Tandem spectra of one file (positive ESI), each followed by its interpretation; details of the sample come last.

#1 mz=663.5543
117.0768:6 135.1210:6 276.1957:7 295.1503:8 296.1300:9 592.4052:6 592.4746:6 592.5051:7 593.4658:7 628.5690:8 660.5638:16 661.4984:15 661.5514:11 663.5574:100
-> Tentative composition C41H75O6+. A better scan would help confirm this. Eluted at 624 s.

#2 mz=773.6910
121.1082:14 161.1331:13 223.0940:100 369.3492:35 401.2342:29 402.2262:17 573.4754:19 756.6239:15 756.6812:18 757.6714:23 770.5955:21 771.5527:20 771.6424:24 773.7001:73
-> Unassigned. Eluted at 624 s.

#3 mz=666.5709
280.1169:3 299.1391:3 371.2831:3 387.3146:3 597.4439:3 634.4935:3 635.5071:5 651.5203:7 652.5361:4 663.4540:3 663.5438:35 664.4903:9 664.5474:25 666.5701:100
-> Reads as inorganic or metal-containing ion. A better scan would help confirm this. Eluted at 621 s.

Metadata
Source given for the study: animalia
Instrument: maXis
Preparation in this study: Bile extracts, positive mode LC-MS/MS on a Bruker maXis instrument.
Method: positive mode LC-MS/MS, maXis
Material: bile
Title: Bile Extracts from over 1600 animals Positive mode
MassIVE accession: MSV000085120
